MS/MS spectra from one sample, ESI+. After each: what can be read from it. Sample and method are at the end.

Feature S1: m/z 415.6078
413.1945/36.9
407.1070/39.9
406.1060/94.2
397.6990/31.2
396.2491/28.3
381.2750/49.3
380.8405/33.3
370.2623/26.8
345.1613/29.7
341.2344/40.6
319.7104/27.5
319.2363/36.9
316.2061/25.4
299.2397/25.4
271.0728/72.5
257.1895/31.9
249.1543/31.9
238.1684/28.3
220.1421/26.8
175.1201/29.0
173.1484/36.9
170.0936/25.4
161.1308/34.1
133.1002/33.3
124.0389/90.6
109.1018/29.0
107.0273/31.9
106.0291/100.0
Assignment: Small ions: 109.1018 C8H13+. No confident formula. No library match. tR 252 s.

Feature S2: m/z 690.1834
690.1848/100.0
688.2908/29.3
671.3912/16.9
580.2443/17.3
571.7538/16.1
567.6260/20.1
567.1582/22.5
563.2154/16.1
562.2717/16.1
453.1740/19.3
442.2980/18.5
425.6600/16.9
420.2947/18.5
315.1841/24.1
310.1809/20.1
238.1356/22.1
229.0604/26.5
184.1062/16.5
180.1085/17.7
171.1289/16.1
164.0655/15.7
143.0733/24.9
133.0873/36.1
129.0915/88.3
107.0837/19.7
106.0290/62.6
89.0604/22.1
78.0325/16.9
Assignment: Small ions: 129.0915 C7H13O2+, 89.0604 C4H9O2+. Commonly read as 89.0604 (polyethylene glycol unit), though other structures fit. No confident formula. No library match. tR 246 s.

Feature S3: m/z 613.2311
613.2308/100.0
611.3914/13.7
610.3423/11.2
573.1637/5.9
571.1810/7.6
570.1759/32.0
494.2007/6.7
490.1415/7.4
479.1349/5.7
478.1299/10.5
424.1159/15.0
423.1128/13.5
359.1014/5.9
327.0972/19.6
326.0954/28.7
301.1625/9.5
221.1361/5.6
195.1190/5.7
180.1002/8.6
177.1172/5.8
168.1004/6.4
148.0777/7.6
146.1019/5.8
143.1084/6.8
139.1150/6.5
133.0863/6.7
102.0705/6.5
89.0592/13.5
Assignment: Ion formula probably C33H35FN2NaO7+. Another ion of the same compound would help confirm this. tR 262 s.
Peak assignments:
  102.0705: C5H9FN+
  148.0777: C6H11FNO2+
  168.1004: C7H15NNaO2+
  180.1002: C8H15NNaO2+
  195.1190: C12H16FO+
  301.1625: C13H26NaO6+
  423.1128: C24H17FN2NaO3+
  478.1299: C26H21FNO7+
  494.2007: C31H27FN2O3+•
  613.2308: C33H35FN2NaO7+ (precursor)

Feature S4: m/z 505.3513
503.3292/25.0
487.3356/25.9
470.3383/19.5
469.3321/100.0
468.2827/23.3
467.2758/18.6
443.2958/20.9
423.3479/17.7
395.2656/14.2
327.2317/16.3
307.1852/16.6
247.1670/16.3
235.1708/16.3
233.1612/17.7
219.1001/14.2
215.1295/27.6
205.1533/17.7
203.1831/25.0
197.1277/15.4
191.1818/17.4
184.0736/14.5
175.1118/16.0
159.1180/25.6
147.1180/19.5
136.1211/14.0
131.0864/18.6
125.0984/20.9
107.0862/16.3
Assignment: Ion formula probably C30H49O6+. tR 284 s.

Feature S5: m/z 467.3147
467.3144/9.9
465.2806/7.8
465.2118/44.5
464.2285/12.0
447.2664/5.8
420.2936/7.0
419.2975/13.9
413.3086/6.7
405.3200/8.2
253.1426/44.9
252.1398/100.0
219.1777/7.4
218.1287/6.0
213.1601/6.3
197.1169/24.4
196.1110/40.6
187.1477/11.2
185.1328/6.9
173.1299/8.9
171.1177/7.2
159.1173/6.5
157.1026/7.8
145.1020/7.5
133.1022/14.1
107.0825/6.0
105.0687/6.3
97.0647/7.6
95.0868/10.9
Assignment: Ion formula probably C30H43O4+. Another ion of the same compound would help confirm this. tR 272 s.

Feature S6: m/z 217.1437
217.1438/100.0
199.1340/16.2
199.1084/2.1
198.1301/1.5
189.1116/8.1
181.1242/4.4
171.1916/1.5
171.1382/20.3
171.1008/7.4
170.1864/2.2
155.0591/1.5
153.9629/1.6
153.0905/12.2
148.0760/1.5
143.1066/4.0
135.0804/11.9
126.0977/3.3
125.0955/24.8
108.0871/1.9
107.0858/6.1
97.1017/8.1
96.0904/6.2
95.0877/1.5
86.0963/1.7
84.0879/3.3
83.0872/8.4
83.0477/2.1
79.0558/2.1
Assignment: [M+H]+ of C11H20O4; best candidate, uncertain: azelaic acid monoethyl ester, CCOC(=O)CCCCCCCC(=O)O. tR 256 s.
Possible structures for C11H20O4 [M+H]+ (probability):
  0.51 azelaic acid monoethyl ester, CCOC(=O)CCCCCCCC(=O)O
  0.03 Undecanedioic acid, O=C(O)CCCCCCCCCC(=O)O
  0.46 other
Peak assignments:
  97.1017: C7H13+
  107.0858: C8H11+
  125.0955: C8H13O+
  135.0804: C9H11O+
  143.1066: C8H15O2+
  153.0905: C9H13O2+
  171.1008: C9H15O3+
  171.1382: C10H19O2+
  189.1116: C9H17O4+
  199.1340: C11H19O3+
  217.1438: C11H21O4+ (precursor)

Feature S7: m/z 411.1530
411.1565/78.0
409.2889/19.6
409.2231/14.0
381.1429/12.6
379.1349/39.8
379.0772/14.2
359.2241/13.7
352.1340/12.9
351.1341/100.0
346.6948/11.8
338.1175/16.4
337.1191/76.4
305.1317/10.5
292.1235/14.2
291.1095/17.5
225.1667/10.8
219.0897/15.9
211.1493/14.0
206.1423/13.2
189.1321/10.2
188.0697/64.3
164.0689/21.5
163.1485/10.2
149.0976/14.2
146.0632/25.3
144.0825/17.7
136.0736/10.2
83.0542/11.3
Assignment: Losses from the precursor: CH2O to 381.1429. Small ions: 163.1485 C12H19+. No confident formula. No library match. tR 246 s.

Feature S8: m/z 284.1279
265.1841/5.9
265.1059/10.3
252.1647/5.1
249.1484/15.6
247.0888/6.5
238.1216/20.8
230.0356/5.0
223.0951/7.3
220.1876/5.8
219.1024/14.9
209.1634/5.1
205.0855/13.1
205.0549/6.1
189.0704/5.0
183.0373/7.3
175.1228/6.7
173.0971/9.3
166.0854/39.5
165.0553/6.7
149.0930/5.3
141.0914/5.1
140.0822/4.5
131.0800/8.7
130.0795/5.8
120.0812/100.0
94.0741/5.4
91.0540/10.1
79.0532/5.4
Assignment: [M+H]+ of C17H17NO3, probably O=C(Cc1ccccc1)NC(Cc1ccccc1)C(=O)O. Class: Carboxylic acids and derivatives. tR 243 s.
Possible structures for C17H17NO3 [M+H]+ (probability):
  0.82 O=C(Cc1ccccc1)NC(Cc1ccccc1)C(=O)O
  0.18 other
Peak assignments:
  91.0540: C7H7+ benzyl/tropylium
  120.0812: C8H10N+ phenylalanine immonium
  141.0914: C8H13O2+
  165.0553: C9H9O3+
  173.0971: C12H13O+
  189.0704: C15H9+
  205.0855: C12H13O3+
  219.1024: C13H15O3+

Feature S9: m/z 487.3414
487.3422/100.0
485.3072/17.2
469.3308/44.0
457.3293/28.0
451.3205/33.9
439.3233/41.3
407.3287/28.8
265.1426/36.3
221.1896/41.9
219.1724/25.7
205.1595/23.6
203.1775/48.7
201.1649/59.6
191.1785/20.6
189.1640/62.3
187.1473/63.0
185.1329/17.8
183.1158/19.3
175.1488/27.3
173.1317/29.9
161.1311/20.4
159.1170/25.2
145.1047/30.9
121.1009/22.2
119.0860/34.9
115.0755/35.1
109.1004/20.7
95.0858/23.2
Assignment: Ion C30H47O5+, likely [M+H]+ of C30H46O5; structure open. tR 217 s.
Peak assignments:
  95.0858: C7H11+
  109.1004: C8H13+
  115.0755: C6H11O2+
  119.0860: C9H11+
  121.1009: C9H13+
  159.1170: C12H15+
  175.1488: C13H19+
  185.1329: C14H17+
  189.1640: C14H21+
  201.1649: C15H21+
  205.1595: C14H21O+
  221.1896: C15H25O+
  451.3205: C30H43O3+
  469.3308: C30H45O4+
  487.3422: C30H47O5+ (precursor)

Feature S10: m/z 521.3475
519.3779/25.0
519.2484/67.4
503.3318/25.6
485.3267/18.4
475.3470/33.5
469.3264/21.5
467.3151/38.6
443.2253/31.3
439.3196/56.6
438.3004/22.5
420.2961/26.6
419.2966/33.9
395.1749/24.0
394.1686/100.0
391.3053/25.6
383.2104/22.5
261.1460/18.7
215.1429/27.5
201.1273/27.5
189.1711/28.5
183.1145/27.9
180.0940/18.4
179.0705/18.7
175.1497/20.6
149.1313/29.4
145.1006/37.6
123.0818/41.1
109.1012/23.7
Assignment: Ion formula probably C30H49O7+. tR 273 s.

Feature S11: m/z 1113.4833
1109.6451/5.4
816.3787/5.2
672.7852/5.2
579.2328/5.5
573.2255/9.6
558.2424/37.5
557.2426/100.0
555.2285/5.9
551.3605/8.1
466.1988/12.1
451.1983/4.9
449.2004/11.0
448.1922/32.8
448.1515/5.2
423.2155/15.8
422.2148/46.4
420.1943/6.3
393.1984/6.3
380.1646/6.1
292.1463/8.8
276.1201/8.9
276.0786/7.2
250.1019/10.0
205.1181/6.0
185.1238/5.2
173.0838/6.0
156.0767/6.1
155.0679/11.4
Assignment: Ion formula C66H67F2N4O10+; adduct and structure open. Another ion of the same compound would help confirm this. Some main peaks are unassigned, so the spectrum may be mixed. tR 284 s.

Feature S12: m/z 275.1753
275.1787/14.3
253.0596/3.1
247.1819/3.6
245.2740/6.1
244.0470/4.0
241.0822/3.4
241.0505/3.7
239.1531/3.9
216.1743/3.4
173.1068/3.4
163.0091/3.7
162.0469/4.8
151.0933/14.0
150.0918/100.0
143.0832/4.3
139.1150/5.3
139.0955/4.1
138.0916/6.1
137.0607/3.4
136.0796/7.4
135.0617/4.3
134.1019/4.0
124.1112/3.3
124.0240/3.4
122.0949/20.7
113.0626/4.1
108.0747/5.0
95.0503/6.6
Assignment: Ion formula probably C16H23N2O2+. tR 247 s.
Peak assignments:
  138.0916: C8H12NO+
  150.0918: C9H12NO+
  275.1787: C16H23N2O2+ (precursor)

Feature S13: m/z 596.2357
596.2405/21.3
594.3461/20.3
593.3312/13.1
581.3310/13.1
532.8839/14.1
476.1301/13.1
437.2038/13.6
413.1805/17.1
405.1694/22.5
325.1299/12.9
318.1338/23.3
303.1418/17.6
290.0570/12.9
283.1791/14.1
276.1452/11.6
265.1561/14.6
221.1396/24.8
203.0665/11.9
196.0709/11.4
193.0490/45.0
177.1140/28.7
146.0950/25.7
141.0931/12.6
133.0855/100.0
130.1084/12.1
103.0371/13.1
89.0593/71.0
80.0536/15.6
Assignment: Small ions: 89.0593 C4H9O2+. Commonly read as 89.0593 (polyethylene glycol unit), though other structures fit. No confident formula. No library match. tR 245 s.

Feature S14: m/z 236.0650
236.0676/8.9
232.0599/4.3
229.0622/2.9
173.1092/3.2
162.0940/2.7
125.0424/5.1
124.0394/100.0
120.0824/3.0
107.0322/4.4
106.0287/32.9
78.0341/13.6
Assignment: Ion C10H10N3O4+, likely [M+H]+ of C10H9N3O4; structure open. tR 222 s.
Peak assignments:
  78.0341: C5H4N+
  106.0287: C6H4NO+
  124.0394: C6H6NO2+
  236.0676: C10H10N3O4+ (precursor)

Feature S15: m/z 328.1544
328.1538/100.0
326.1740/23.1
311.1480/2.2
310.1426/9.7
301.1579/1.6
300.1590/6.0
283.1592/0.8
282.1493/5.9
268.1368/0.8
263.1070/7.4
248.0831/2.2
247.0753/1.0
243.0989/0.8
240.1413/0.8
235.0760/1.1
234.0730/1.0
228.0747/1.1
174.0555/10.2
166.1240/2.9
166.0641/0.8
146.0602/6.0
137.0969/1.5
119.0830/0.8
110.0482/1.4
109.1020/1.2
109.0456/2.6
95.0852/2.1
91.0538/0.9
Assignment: Ion formula C19H22NO4+; adduct and structure open. tR 236 s.

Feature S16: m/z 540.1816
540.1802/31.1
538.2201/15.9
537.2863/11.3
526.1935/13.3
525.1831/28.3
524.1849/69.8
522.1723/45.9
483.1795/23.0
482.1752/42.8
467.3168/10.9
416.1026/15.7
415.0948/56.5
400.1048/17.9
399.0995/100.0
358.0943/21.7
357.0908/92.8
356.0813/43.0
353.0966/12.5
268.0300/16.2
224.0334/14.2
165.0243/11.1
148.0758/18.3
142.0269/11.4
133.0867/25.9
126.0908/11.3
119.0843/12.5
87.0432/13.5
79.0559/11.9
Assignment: Losses from the precursor: H2O to 522.1723. No confident formula. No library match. tR 254 s.

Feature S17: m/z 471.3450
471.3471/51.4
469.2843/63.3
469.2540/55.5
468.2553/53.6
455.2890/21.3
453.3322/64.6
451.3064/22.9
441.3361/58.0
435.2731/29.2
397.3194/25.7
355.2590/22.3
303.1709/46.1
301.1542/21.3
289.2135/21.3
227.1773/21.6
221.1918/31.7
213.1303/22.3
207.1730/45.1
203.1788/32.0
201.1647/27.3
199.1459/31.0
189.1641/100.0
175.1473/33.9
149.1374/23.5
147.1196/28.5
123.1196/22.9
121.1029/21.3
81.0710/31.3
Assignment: Ion formula probably C28H48NaO4+. tR 245 s.

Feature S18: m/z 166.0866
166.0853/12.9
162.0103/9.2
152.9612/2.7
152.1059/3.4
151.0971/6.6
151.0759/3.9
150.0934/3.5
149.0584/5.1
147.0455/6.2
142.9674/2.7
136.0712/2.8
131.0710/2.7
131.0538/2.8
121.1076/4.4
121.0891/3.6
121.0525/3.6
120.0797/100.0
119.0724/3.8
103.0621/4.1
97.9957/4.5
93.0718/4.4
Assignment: Ion formula C9H12NO2+; adduct and structure open. A better scan would help confirm this. tR 207 s.

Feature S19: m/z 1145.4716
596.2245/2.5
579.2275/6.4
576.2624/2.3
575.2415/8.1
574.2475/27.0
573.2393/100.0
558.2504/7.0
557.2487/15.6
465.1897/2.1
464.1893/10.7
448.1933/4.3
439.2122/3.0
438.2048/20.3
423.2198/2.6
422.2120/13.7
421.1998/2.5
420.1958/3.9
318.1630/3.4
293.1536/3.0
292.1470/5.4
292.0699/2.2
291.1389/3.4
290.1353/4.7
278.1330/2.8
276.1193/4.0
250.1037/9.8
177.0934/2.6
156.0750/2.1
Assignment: Ion formula probably C66H67F2N4O12+. Another ion of the same compound would help confirm this. Some main peaks are unassigned, so the spectrum may be mixed. tR 283 s.

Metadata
Organism or sample type: Homo sapiens
MS platform: maXis impact HD
Preparation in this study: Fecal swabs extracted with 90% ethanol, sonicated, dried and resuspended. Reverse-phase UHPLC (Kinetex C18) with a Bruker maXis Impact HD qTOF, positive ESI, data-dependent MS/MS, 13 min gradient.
Material: stool (fecal swab)
Method: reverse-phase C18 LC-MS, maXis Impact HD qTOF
Extract: 90% ethanol-water
Study: American Gut Phase 1 - Metabolomics
Repository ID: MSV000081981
